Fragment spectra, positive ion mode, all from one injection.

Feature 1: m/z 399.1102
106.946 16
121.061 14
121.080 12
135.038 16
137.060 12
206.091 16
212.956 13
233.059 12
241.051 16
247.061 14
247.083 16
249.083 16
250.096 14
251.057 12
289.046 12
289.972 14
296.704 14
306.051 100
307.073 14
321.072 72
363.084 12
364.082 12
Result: Tentatively Daunomycinone, COc1cccc2c1C(=O)c1c(O)c3c(c(O)c1C2=O)CC(O)(C(C)=O)CC3O or a related isomer (C21H18O8, [M+H]+). (p = 0.58). Observed at 3.9 min.
Structure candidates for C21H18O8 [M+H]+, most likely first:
- Daunomycinone, COc1cccc2c1C(=O)c1c(O)c3c(c(O)c1C2=O)CC(O)(C(C)=O)CC3O, p=0.43
- none of these, p=0.57
Assigned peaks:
- 137.060: C8H9O2+
- 233.059: C16H9O2+ (C5H10O6 lost)
- 241.051: C14H9O4+ (C7H10O4 lost)
- 247.061: C13H11O5+ (C8H8O3 lost)
- 251.057: C12H11O6+ (C9H8O2 lost)
- 321.072: C19H13O5+ (C2H6O3 lost)
- 363.084: C21H15O6+ (2 H2O lost)

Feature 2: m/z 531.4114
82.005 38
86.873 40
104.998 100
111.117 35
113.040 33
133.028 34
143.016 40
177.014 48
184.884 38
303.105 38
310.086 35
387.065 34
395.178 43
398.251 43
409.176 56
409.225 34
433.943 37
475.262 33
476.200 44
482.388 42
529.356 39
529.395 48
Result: Best ion formula, uncertain: C30H59O5S+. A better scan would help confirm this. Much of the strong signal is not assigned to this ion. Observed at 6.9 min.

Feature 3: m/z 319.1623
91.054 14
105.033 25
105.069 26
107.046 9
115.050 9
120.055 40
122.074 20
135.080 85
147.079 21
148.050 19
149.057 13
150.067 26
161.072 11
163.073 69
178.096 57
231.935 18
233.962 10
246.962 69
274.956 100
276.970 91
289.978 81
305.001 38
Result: Best ion formula, uncertain: C15H22F3N2O2+. A better scan would help confirm this. Much of the strong signal is not assigned to this ion. Observed at 3.6 min.

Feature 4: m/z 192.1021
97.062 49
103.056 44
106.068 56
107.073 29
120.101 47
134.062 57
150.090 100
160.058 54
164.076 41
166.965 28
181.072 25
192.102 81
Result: Composition C11H14NO2+; not identified further. A better scan would help confirm this. Much of the strong signal is not assigned to this ion. Observed at 3.0 min.

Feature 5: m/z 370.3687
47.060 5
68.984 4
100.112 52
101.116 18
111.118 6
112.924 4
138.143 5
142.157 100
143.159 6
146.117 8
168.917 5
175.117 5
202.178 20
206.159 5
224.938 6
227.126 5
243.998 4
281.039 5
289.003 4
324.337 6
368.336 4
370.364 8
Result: Best ion formula, uncertain: C23H48NO2+. A better scan would help confirm this. (p = 0.73). Observed at 6.0 min.
Assigned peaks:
- 100.112: C6H14N+
- 142.157: C9H20N+
- 146.117: C7H16NO2+
- 202.178: C11H24NO2+ (C12H24 lost)
- 370.364: C23H48NO2+ precursor

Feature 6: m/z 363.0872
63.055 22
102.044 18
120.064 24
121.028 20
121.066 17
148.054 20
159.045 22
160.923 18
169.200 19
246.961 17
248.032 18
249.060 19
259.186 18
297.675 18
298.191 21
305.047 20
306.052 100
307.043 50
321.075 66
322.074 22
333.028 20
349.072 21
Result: Tentatively Daunomycinone, COc1cccc2c1C(=O)c1c(O)c3c(c(O)c1C2=O)CC(O)(C(C)=O)CC3O or a related isomer (C21H18O8, [M+H-2H2O]+). Much of the strong signal is not assigned to this ion. Observed at 3.9 min.

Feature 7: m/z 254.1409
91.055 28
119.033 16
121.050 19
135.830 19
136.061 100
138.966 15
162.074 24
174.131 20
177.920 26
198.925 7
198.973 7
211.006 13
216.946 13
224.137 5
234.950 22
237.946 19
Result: Best ion formula, uncertain: C14H16N5+. May be an in-source fragment. Much of the strong signal is not assigned to this ion. Observed at 3.7 min.

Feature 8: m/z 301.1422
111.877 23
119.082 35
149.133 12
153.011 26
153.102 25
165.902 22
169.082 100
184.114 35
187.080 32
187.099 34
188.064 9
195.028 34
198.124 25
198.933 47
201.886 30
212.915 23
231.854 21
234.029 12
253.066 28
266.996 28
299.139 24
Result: Composition C16H22NaO4+; not identified further. Another ion of the same compound would help confirm this. Much of the strong signal is not assigned to this ion. Observed at 6.1 min.

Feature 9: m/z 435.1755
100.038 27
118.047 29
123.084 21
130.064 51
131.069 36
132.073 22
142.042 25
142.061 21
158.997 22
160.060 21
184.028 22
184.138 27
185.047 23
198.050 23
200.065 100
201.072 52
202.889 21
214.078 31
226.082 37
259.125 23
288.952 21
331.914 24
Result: Tentatively COCCCCC(=NOCCNC(CC(=O)O)C(=O)O)c1ccc(C(F)(F)F)cc1 (C19H25F3N2O6, [M+H]+). (p = 0.68). Observed at 4.2 min.
Structure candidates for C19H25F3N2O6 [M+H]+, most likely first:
- COCCCCC(=NOCCNC(CC(=O)O)C(=O)O)c1ccc(C(F)(F)F)cc1, p=0.68
- none of these, p=0.32
Assigned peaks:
- 118.047: C5H6F2N+
- 131.069: C6H11O3+
- 160.060: C6H10NO4+
- 226.082: C12H11F3N+

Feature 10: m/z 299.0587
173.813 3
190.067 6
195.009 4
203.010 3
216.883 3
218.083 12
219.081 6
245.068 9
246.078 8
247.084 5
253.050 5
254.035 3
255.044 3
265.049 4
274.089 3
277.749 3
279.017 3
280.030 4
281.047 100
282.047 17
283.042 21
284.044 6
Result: Best ion formula, uncertain: C16H12ClN2O2+. (p = 0.52). Observed at 3.5 min.
Structure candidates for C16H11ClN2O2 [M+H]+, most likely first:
- 2-[(7-chloroquinolin-4-yl)amino]benzoic acid, O=C(O)c1ccccc1Nc1ccnc2cc(Cl)ccc12, p=0.38
- none of these, p=0.62
Assigned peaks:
- 190.067: C14H8N+ (C2H4ClNO2 lost)
- 219.081: C16H11O+ (HClN2O lost)
- 245.068: C16H9N2O+ (H3ClO lost)
- 247.084: C16H11N2O+ (HClO lost)
- 253.050: C15H10ClN2+ (CH2O2 lost)
- 281.047: C16H10ClN2O+ (H2O lost)

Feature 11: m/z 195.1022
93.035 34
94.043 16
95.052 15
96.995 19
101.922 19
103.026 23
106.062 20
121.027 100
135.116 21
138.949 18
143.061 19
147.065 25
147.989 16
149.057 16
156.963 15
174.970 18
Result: Best ion formula, uncertain: C11H15O3+. Much of the strong signal is not assigned to this ion. Observed at 5.3 min.

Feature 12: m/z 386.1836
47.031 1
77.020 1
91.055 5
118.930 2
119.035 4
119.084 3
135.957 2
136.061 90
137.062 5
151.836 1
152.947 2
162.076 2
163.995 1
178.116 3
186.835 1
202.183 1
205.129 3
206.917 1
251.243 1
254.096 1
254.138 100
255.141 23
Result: Tentatively R-PIA, CC(Cc1ccccc1)Nc1ncnc2c1ncn2C1OC(CO)C(O)C1O or a related isomer (C19H23N5O4, [M+H]+). (p = 0.57). Observed at 3.6 min.
Assigned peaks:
- 91.055: C7H7+

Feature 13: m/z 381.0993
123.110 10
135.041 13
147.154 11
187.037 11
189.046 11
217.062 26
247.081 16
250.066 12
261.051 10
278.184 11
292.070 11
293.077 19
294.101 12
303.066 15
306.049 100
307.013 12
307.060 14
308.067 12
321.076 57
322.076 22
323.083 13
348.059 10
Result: C21H17O7+; most likely C21H16O7 as [M+H]+. No structure assigned. A better scan would help confirm this. (p = 0.74). Observed at 3.9 min.
Structure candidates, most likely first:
- COc1cccc2c1C(=O)c1c(O)c3c(c(O)c1C2=O)CC(O)(C(O)CO)CC3O as [M+H-2H2O]+, p=0.10
- Daunomycinone, COc1cccc2c1C(=O)c1c(O)c3c(c(O)c1C2=O)CC(O)(C(C)=O)CC3O as [M+H-H2O]+, p=0.06
- none of these, p=0.84
Assigned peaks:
- 187.037: C11H7O3+ (C10H10O4 lost)
- 217.062: C16H9O+ (C5H8O6 lost)
- 293.077: C18H13O4+ (C3H4O3 lost)
- 303.066: C19H11O4+ (C2H6O3 lost)
- 307.060: C18H11O5+ (C3H6O2 lost)
- 321.076: C19H13O5+ (C2H4O2 lost)

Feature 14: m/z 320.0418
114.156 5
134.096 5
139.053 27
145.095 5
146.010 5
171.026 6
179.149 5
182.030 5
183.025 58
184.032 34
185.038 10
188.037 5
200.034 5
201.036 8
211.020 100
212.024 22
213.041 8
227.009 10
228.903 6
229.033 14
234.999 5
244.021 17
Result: Best ion formula, uncertain: C15H14NO3S2+. (p = 0.59). Observed at 5.3 min.
Assigned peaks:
- 139.053: C11H7+ (C4H7NO3S2 lost)
- 146.010: C5H8NS2+ (C10H6O3 lost)
- 171.026: C11H7S+ (C4H7NO3S lost)
- 183.025: C12H7S+ (C3H7NO3S lost)
- 188.037: C7H10NO3S+ (C8H4S lost)
- 200.034: C11H6NO3+ (C4H8S2 lost)
- 201.036: C12H9OS+ (C3H5NO2S lost)
- 211.020: C13H7OS+ (C2H7NO2S lost)

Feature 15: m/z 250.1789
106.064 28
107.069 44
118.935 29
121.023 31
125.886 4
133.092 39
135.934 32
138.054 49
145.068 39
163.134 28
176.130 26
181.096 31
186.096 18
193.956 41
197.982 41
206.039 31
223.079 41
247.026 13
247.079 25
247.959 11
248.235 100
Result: Best ion formula, uncertain: C15H24NO2+. A better scan would help confirm this. Much of the strong signal is not assigned to this ion. Observed at 5.0 min.

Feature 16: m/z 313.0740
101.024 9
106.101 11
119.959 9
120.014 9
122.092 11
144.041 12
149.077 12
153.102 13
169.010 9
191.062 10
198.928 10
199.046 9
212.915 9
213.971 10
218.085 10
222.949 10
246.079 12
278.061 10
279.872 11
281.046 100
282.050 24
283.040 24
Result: Best ion formula, uncertain: C17H14ClN2O2+. (p = 0.57). Observed at 3.8 min.
Assigned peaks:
- 281.046: C16H10ClN2O+ (CH4O lost)

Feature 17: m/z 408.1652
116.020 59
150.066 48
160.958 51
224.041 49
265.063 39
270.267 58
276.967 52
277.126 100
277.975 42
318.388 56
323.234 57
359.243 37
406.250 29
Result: Composition C19H23N5NaO4+; not identified further. Another ion of the same compound would help confirm this. Much of the strong signal is not assigned to this ion. Observed at 3.7 min.

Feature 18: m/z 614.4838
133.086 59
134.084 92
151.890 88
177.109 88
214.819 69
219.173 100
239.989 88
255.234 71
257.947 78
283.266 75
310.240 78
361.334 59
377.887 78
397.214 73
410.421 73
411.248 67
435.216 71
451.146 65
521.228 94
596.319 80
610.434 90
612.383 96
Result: Best ion formula, uncertain: C31H68NO10+. Much of the strong signal is not assigned to this ion. Observed at 6.5 min.

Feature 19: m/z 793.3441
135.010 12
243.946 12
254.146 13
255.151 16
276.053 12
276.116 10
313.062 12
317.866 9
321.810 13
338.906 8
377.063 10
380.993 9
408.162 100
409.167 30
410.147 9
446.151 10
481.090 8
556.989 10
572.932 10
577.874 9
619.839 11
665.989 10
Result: Best ion formula, uncertain: C38H46N10NaO8+. Another ion of the same compound would help confirm this. (p = 0.55). Observed at 3.7 min.

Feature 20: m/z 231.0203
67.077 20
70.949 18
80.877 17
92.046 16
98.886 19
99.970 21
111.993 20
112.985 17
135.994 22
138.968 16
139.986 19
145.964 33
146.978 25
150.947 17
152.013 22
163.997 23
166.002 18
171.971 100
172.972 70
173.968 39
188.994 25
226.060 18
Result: Tentatively guanabenz, N=C(N)NN=Cc1c(Cl)cccc1Cl (C8H8Cl2N4, [M+H]+). Much of the strong signal is not assigned to this ion. Observed at 3.4 min.

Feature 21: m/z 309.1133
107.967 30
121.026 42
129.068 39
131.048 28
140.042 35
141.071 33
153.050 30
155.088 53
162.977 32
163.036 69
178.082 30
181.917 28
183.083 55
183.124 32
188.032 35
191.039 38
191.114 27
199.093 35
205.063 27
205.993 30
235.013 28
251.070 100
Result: Best ion formula, uncertain: C19H17O4+. Much of the strong signal is not assigned to this ion. Observed at 5.0 min.

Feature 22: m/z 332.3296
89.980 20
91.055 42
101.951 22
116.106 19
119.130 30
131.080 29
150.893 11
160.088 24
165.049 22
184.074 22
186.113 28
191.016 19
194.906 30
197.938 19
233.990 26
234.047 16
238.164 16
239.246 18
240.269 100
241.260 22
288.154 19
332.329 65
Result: [M]+ of C23H42N; probably Benzyl-dimethyl-tetradecylammonium, CCCCCCCCCCCCCC[N+](C)(C)Cc1ccccc1 or a near isomer. Much of the strong signal is not assigned to this ion. Observed at 5.9 min.

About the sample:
MS platform: maXis
Extract: methanol
Dose: 10 µM
Run type: standard
Dataset: NIH Pharmacologically Active Library
MassIVE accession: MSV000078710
